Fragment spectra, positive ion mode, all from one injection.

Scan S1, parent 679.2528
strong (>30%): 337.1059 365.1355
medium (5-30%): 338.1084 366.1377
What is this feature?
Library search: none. Formula candidates: C40H39O10+ 0.19; C33H43O15+ 0.14. Observed at 3.3 min.

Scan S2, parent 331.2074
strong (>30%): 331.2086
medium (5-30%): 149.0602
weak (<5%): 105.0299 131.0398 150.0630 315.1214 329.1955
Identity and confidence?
The ion is C15H32NaO6+. This ion alone may not settle the call. Observed at 3.3 min.

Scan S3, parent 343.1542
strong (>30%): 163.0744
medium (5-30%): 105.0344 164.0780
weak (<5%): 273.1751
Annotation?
[M+H]+ of C20H22O5; best candidate, uncertain: Di(propylene glycol) dibenzoate, CC(COCC(C)OC(=O)c1ccccc1)OC(=O)c1ccccc1. A better scan would help confirm this. Estimated probability 0.56. Observed at 3.3 min.
Candidates for C20H22O5 [M+H]+, with the chance of each: Di(propylene glycol) dibenzoate, CC(COCC(C)OC(=O)c1ccccc1)OC(=O)c1ccccc1 56%; 2-(2-benzoyloxypropoxy)propyl benzoate, CC(COC(=O)c1ccccc1)OCC(C)OC(=O)c1ccccc1 8%; 3-(2-benzoyloxypropoxy)propyl benzoate, CC(COCCCOC(=O)c1ccccc1)OC(=O)c1ccccc1 3%; something else 33%
Peak formulas, by exact mass: 163.0744 C10H11O2+; 105.0344 C7H5O+

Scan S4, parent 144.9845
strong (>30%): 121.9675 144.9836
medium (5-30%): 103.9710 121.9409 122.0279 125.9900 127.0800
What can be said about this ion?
Reads as inorganic or metal-containing ion. A better scan would help confirm this. Estimated probability 0.72. Observed at 3.4 min.

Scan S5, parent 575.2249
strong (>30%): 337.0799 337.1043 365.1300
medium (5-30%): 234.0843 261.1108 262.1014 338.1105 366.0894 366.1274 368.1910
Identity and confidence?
Ion C31H36NaO9+, likely [M+Na]+ of C31H36O9; structure open. A better scan would help confirm this. Estimated probability 0.74. Observed at 3.4 min.
Peak formulas, by exact mass: 337.0799 C21H14NaO3+

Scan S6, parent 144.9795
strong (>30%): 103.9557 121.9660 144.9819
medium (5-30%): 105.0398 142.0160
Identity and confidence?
Reads as inorganic or metal-containing ion. A better scan would help confirm this. Estimated probability 0.77. Observed at 3.5 min.

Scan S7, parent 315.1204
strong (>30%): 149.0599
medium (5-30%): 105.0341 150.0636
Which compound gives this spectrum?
Likely Diethylene glycol dibenzoate, O=C(OCCOCCOC(=O)c1ccccc1)c1ccccc1 (C18H18O5, [M+H]+). A better scan would help confirm this. Estimated probability 0.83. Observed at 3.6 min.
Candidates for C18H18O5 [M+H]+, with the chance of each: Diethylene glycol dibenzoate, O=C(OCCOCCOC(=O)c1ccccc1)c1ccccc1 83%; something else 17%
Peak formulas, by exact mass: 149.0599 C9H9O2+ (*CCOC(=O)c1ccccc1); 105.0341 C7H5O+ benzoyl

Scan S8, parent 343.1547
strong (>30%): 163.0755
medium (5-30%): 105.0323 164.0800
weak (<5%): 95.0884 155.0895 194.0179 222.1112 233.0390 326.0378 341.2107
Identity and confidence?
[M+H]+ of C20H22O5; best candidate, uncertain: Di(propylene glycol) dibenzoate, CC(COCC(C)OC(=O)c1ccccc1)OC(=O)c1ccccc1. A better scan would help confirm this. Estimated probability 0.57. Observed at 3.7 min.
Candidates for C20H22O5 [M+H]+, with the chance of each: Di(propylene glycol) dibenzoate, CC(COCC(C)OC(=O)c1ccccc1)OC(=O)c1ccccc1 57%; 2-(2-benzoyloxypropoxy)propyl benzoate, CC(COC(=O)c1ccccc1)OCC(C)OC(=O)c1ccccc1 5%; something else 38%
Peak formulas, by exact mass: 163.0755 C10H11O2+; 105.0323 C7H5O+

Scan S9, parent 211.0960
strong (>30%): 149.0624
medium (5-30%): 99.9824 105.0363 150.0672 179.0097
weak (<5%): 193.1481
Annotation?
The ion is C11H15O4+. A better scan would help confirm this. Some main peaks are unassigned, so the spectrum may be mixed. Observed at 3.7 min.

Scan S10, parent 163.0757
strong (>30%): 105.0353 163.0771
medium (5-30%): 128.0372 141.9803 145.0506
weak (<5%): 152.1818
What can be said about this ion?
Ion C10H11O2+, likely [M+H]+ of C10H10O2; structure open. A better scan would help confirm this. Estimated probability 0.79. Observed at 3.7 min.
Candidates for C10H10O2 [M+H]+, with the chance of each: Allyl benzoate, C=CCOC(=O)c1ccccc1 28%; Benzoylacetone, CC(=O)CC(=O)c1ccccc1 7%; 1-(7-methoxycyclohepta-1,3,4,6-tetraen-1-yl)ethanone, COC1=CC=C=CC=C1C(C)=O 4%; something else 61%
Peak formulas, by exact mass: 163.0771 C10H11O2+ (precursor); 105.0353 C7H5O+

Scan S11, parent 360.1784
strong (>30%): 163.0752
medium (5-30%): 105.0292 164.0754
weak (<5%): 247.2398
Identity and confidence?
Tentative composition C20H26NO5+. A better scan would help confirm this. Estimated probability 0.79. Observed at 3.8 min.
Peak formulas, by exact mass: 163.0752 C10H11O2+

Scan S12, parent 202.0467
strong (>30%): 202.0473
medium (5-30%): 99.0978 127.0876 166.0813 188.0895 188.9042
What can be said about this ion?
Tentative composition C9H9NNaO3+. This ion alone may not settle the call. Observed at 3.9 min.

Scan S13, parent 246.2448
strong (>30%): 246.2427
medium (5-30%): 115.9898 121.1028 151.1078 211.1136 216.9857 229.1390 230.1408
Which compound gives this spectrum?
Tentative composition C14H32NO2+. A better scan would help confirm this. Observed at 4.0 min.

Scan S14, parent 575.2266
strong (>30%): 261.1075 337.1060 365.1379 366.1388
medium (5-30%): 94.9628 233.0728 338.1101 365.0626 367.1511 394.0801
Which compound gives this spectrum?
Ion C31H36NaO9+, likely [M+Na]+ of C31H36O9; structure open. A better scan would help confirm this. Estimated probability 0.71. Observed at 4.0 min.
Peak formulas, by exact mass: 261.1075 C13H18NaO4+

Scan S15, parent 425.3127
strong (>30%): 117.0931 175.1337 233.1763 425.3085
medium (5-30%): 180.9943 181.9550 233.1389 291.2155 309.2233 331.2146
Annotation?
Tentative composition C21H45O8+. Observed at 4.0 min.

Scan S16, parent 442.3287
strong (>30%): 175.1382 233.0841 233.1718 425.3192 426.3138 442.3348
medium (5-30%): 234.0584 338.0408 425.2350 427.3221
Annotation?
Tentative composition C28H44NO3+. This ion alone may not settle the call. Some main peaks are unassigned, so the spectrum may be mixed. Observed at 4.0 min.

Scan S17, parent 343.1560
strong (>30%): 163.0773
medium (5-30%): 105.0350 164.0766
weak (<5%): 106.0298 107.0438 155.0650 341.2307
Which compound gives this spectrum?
Tentative composition C20H23O5+. A better scan would help confirm this. Some main peaks are unassigned, so the spectrum may be mixed. Observed at 4.2 min.

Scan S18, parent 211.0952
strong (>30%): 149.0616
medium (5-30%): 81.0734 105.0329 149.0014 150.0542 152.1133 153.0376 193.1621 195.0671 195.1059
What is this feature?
The ion is C11H15O4+. A better scan would help confirm this. Some main peaks are unassigned, so the spectrum may be mixed. Observed at 4.2 min.

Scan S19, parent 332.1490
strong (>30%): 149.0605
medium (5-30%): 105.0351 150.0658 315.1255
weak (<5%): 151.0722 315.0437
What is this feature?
The ion is C18H22NO5+. A better scan would help confirm this. Estimated probability 0.96. Observed at 4.3 min.
Candidates for C18H18O5 [M+NH4]+, with the chance of each: Diethylene glycol dibenzoate, O=C(OCCOCCOC(=O)c1ccccc1)c1ccccc1 30%; something else 70%
Peak formulas, by exact mass: 315.1255 C18H19O5+; 149.0605 C9H9O2+; 105.0351 C7H5O+

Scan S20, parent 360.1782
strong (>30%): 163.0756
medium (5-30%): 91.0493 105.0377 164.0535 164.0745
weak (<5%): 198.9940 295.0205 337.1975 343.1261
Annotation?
[M+NH4]+ of C20H22O5; best candidate, uncertain: Di(propylene glycol) dibenzoate, CC(COCC(C)OC(=O)c1ccccc1)OC(=O)c1ccccc1. Class: Benzene and substituted derivatives. A better scan would help confirm this. Estimated probability 0.56. Observed at 4.3 min.
Candidates for C20H22O5 [M+NH4]+, with the chance of each: Di(propylene glycol) dibenzoate, CC(COCC(C)OC(=O)c1ccccc1)OC(=O)c1ccccc1 56%; 2-(2-benzoyloxypropoxy)propyl benzoate, CC(COC(=O)c1ccccc1)OCC(C)OC(=O)c1ccccc1 10%; 2-(1-benzoyloxypropan-2-yloxy)propyl benzoate, CC(COC(=O)c1ccccc1)OC(C)COC(=O)c1ccccc1 5%; 3-(3-benzoyloxypropoxy)propyl benzoate, O=C(OCCCOCCCOC(=O)c1ccccc1)c1ccccc1 4%; something else 25%
Peak formulas, by exact mass: 164.0535 C5H10NO5+; 163.0756 C10H11O2+

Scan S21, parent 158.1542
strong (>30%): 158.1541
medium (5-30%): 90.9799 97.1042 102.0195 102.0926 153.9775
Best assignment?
Ion C9H20NO+, likely [M+H]+ of C9H19NO; structure open. Observed at 4.3 min.

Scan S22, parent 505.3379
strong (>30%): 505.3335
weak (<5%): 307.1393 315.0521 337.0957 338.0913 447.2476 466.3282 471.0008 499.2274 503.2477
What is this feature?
Tentative composition C24H50NaO9+. This ion alone may not settle the call. Observed at 4.3 min.

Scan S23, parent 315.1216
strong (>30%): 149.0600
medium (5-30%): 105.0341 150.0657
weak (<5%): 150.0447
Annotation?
Likely Diethylene glycol dibenzoate, O=C(OCCOCCOC(=O)c1ccccc1)c1ccccc1 (C18H18O5, [M+H]+). Estimated probability 0.74. Observed at 4.7 min.
Candidates for C18H18O5 [M+H]+, with the chance of each: Diethylene glycol dibenzoate, O=C(OCCOCCOC(=O)c1ccccc1)c1ccccc1 74%; something else 26%
Peak formulas, by exact mass: 149.0600 C9H9O2+ (*CCOC(=O)c1ccccc1); 105.0341 C7H5O+ benzoyl

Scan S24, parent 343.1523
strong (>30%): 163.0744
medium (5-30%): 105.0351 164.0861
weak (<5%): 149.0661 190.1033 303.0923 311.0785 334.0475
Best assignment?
[M+H]+ of C20H22O5; best candidate, uncertain: Di(propylene glycol) dibenzoate, CC(COCC(C)OC(=O)c1ccccc1)OC(=O)c1ccccc1. A better scan would help confirm this. Estimated probability 0.50. Observed at 4.8 min.
Candidates for C20H22O5 [M+H]+, with the chance of each: Di(propylene glycol) dibenzoate, CC(COCC(C)OC(=O)c1ccccc1)OC(=O)c1ccccc1 50%; 2-(2-benzoyloxypropoxy)propyl benzoate, CC(COC(=O)c1ccccc1)OCC(C)OC(=O)c1ccccc1 4%; 3-(2-benzoyloxypropoxy)propyl benzoate, CC(COCCCOC(=O)c1ccccc1)OC(=O)c1ccccc1 3%; something else 43%
Peak formulas, by exact mass: 163.0744 C10H11O2+; 105.0351 C7H5O+

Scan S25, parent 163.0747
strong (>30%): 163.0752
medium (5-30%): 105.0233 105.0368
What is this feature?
The ion is C10H11O2+. A better scan would help confirm this. Observed at 4.8 min.

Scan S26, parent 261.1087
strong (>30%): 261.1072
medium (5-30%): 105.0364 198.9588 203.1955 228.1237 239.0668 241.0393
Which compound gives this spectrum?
The ion is C13H18NaO4+. This ion alone may not settle the call. Observed at 4.8 min.

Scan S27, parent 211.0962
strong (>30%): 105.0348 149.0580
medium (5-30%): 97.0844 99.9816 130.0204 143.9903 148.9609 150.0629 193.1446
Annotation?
Likely 2-(2-Hydroxyethoxy)ethyl benzoate, O=C(OCCOCCO)c1ccccc1 (C11H14O4, [M+H]+). A better scan would help confirm this. Estimated probability 0.76. Observed at 4.8 min.
Candidates for C11H14O4 [M+H]+, with the chance of each: 2-(2-Hydroxyethoxy)ethyl benzoate, O=C(OCCOCCO)c1ccccc1 76%; something else 24%
Peak formulas, by exact mass: 149.0580 C9H9O2+ (*CCOC(=O)c1ccccc1); 105.0348 C7H5O+ benzoyl

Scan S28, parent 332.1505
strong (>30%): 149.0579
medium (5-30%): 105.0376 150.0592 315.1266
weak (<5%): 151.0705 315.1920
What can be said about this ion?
Ion C18H22NO5+, likely [M+NH4]+ of C18H18O5; structure open. A better scan would help confirm this. Estimated probability 0.71. Observed at 4.8 min.
Candidates for C18H18O5 [M+NH4]+, with the chance of each: Diethylene glycol dibenzoate, O=C(OCCOCCOC(=O)c1ccccc1)c1ccccc1 32%; something else 68%
Peak formulas, by exact mass: 149.0579 C9H9O2+

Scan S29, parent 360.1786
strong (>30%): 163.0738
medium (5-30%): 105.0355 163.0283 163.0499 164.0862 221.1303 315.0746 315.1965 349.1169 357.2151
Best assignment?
[M+NH4]+ of C20H22O5; probably Di(propylene glycol) dibenzoate, CC(COCC(C)OC(=O)c1ccccc1)OC(=O)c1ccccc1 or a near isomer. Estimated probability 0.70. Observed at 4.9 min.
Candidates for C20H22O5 [M+NH4]+, with the chance of each: Di(propylene glycol) dibenzoate, CC(COCC(C)OC(=O)c1ccccc1)OC(=O)c1ccccc1 41%; 2-(2-benzoyloxypropoxy)propyl benzoate, CC(COC(=O)c1ccccc1)OCC(C)OC(=O)c1ccccc1 19%; 2-(1-benzoyloxypropan-2-yloxy)propyl benzoate, CC(COC(=O)c1ccccc1)OC(C)COC(=O)c1ccccc1 9%; 3-(3-benzoyloxypropoxy)propyl benzoate, O=C(OCCCOCCCOC(=O)c1ccccc1)c1ccccc1 6%; something else 25%
Peak formulas, by exact mass: 221.1303 C17H17+; 163.0738 C10H11O2+

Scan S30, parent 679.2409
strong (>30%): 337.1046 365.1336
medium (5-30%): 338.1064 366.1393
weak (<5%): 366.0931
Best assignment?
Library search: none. Formula candidates: C29H43O18+ 0.38. Observed at 4.9 min.

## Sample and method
Acquired on: maXis
Study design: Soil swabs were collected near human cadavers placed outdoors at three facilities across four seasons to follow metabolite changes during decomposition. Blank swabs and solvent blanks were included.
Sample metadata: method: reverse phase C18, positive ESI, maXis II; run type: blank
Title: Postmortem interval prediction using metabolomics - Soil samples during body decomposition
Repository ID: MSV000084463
